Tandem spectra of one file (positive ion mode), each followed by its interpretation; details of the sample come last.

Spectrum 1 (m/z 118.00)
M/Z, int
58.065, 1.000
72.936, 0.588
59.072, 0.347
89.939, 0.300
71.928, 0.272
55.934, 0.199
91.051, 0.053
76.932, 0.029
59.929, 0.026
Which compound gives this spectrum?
Reads as inorganic or metal-containing ion. Retention time: 6.6 min.

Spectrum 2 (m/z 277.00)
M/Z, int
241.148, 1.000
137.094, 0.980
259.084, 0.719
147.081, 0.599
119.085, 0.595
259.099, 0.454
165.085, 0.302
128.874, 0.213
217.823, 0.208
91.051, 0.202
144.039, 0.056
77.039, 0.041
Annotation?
Reads as inorganic or metal-containing ion. A better scan would help confirm this. Retention time: 6.6 min.

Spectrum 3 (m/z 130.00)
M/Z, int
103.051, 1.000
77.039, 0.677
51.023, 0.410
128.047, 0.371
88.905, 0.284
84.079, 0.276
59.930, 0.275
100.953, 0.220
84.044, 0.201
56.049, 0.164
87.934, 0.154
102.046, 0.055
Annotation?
Reads as inorganic or metal-containing ion. A better scan would help confirm this. Retention time: 6.6 min.

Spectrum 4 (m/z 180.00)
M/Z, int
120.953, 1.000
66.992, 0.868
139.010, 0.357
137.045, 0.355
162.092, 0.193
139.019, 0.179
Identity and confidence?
Reads as inorganic or metal-containing ion. A better scan would help confirm this. Retention time: 6.6 min.

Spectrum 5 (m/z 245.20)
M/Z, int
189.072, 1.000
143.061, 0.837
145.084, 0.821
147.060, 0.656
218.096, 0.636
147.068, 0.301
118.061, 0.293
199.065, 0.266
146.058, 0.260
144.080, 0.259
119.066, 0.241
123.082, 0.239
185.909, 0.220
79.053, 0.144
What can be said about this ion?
Reads as inorganic or metal-containing ion. A better scan would help confirm this. Retention time: 6.6 min.

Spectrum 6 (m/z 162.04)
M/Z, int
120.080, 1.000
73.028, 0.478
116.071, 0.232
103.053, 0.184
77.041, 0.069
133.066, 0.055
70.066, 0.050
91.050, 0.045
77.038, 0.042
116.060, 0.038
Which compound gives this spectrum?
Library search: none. No formula scored well. Retention time: 6.6 min.

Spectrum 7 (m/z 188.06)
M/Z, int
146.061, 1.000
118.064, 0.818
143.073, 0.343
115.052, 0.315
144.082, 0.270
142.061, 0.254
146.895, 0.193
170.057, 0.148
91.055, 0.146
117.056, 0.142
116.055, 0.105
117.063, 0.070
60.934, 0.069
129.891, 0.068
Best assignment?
Reads as inorganic or metal-containing ion. A better scan would help confirm this. Retention time: 6.6 min.

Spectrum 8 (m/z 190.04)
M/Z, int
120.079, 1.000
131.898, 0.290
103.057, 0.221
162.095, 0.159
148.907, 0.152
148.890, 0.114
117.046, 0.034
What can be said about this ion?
Reads as inorganic or metal-containing ion. A better scan would help confirm this. Retention time: 6.6 min.

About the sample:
Organism or sample type: Mus musculus
Acquired on: ABI Sciex 5600 TripleTOF
Sample: genotype: wild type; material: serum; treatment: none (chow diet); chromatography: Reversed phase; ACQUITY UPLC BEH C18 (100 x 2.1mm,1.7um)
Study: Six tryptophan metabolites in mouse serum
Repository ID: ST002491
